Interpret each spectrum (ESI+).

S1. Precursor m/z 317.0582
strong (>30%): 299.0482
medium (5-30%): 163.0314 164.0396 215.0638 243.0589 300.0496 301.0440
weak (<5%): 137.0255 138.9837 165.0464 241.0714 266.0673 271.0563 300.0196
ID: Precursor loses H2O to 299.0482, C2H2O3 to 243.0589. Candidate ion formulas, none certain: C15H13N2O4S+ 0.49. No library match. RT 2.8 min.

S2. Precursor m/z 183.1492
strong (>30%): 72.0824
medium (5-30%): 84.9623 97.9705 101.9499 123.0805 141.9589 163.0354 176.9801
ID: Ion formula probably C10H19N2O+. This spectrum alone may not be enough to confirm it. Much of the strong signal is not assigned to this ion. RT 3.7 min.

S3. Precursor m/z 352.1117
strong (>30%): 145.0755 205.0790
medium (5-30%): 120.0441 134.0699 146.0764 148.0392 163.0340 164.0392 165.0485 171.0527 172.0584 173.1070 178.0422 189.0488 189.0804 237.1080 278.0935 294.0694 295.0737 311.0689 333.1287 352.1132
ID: Fragments with one fitting formula: 173.1070 C11H13N2+, 145.0755 C9H9N2+. No formula scored well. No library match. RT 4.0 min.

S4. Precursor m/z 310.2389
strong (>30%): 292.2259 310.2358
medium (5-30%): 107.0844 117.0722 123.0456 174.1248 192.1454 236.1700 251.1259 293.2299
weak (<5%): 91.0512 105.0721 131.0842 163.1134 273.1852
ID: Ion formula probably C18H32NO3+. RT 4.2 min.
Peaks:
- 310.2358: C18H32NO3+ precursor
- 292.2259: C18H30NO2+

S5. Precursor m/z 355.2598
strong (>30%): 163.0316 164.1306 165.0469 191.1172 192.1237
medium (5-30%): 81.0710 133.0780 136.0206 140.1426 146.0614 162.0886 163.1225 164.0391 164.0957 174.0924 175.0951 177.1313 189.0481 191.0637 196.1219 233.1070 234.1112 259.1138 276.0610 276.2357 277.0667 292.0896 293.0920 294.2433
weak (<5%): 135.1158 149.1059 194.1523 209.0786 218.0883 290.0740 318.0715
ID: Fragments with one fitting formula: 163.1225 C10H15N2+, 140.1426 C9H18N+, 81.0710 C6H9+. No formula scored well. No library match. RT 4.5 min.

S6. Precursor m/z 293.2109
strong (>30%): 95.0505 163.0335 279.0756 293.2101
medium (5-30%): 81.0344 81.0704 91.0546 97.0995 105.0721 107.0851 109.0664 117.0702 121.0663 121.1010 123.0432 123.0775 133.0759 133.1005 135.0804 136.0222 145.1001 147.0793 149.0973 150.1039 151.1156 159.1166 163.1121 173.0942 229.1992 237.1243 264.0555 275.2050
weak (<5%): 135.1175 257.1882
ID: Ion formula C18H29O3+; adduct and structure open. RT 4.9 min.

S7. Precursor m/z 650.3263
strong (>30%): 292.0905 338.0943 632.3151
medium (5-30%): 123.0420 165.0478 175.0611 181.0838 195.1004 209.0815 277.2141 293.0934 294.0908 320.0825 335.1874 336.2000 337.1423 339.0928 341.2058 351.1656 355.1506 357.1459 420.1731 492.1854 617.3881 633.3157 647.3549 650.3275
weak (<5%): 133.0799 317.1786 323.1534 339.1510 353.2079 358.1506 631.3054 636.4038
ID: Precursor loses H2O to 632.3151. Candidate ion formulas, none certain: C32H48N3O11+ 0.09. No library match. RT 6.5 min.

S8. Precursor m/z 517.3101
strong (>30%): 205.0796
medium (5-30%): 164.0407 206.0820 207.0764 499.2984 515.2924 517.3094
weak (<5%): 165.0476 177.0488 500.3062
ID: Precursor loses H2O to 499.2984. Candidate ion formulas, none certain: C29H45N2O4S+ 0.38. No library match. RT 6.8 min.

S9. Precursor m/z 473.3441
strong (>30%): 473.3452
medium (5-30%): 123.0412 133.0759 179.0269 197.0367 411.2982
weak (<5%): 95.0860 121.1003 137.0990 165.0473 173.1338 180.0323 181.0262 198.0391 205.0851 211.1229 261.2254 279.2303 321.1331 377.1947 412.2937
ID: Fragments with one fitting formula: 173.1338 C13H17+, 133.0759 C8H9N2+, 95.0860 C7H11+. No formula scored well. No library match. RT 6.9 min.

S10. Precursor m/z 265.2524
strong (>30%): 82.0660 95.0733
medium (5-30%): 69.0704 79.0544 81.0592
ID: Fragments with one fitting formula: 79.0544 C6H7+, 69.0704 C5H9+. No formula scored well. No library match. RT 7.0 min.

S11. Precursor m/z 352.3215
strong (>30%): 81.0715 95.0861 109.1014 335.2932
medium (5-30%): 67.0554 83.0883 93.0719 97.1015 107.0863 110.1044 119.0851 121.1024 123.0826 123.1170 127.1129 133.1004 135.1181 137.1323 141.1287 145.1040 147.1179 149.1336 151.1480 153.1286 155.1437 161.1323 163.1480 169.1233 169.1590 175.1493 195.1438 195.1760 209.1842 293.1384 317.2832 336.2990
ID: A weak lead: FA 22:3, C22H38O2, [M+NH4]+. RT 7.6 min.
Peaks:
- 335.2932: C22H39O2+
- 317.2832: C22H37O+
- 175.1493: C13H19+
- 169.1590: C11H21O+
- 169.1233: C10H17O2+
- 163.1480: C12H19+
- 161.1323: C12H17+
- 155.1437: C10H19O+
- 153.1286: C10H17O+
- 151.1480: C11H19+
- 149.1336: C11H17+
- 147.1179: C11H15+
- 137.1323: C10H17+
- 133.1004: C10H13+
- 127.1129: C8H15O+
- 123.1170: C9H15+
- 121.1024: C9H13+
- 119.0851: C9H11+
- 109.1014: C8H13+
- 107.0863: C8H11+
- 97.1015: C7H13+
- 95.0861: C7H11+
- 67.0554: C5H7+

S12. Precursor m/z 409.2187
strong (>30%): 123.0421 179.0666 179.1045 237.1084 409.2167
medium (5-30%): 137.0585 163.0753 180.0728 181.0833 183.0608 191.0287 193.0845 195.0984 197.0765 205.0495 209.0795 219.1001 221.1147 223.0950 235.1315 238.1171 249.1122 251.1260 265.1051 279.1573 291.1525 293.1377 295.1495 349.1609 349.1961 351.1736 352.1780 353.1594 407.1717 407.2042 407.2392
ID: Ion formula probably C20H34NaO7+. This spectrum alone may not be enough to confirm it. RT 12.0 min.
Peaks:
- 409.2167: C20H34NaO7+ precursor
- 353.1594: C16H26NaO7+
- 349.1609: C17H26NaO6+
- 293.1377: C14H22NaO5+
- 279.1573: C14H24NaO4+
- 265.1051: C12H18NaO5+
- 251.1260: C12H20NaO4+
- 237.1084: C11H18NaO4+
- 223.0950: C10H16NaO4+
- 221.1147: C11H18NaO3+
- 219.1001: C11H16NaO3+
- 209.0795: C9H14NaO4+
- 205.0495: C11H9O4+
- 195.0984: C9H16NaO3+
- 193.0845: C9H14NaO3+
- 181.0833: C8H14NaO3+
- 179.1045: C9H16NaO2+
- 163.0753: C10H11O2+
- 123.0421: C5H8NaO2+

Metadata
Organism: Ceratotherium simum simum
MS platform: maXis
Study design: Serum metabolomes of three rhinoceros species (black, greater one-horned, southern white) were profiled by untargeted LC-MS/MS. Serum was analysed undigested and after in vitro digestion, with blanks, pools and standards as controls.
Preparation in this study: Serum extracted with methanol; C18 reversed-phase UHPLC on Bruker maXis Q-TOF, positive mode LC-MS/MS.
Material: serum
Treatment: digested
Extract: methanol
Study: SD Zoo - Rhino serum - 2020
Keywords: Rhino, serum metabolome
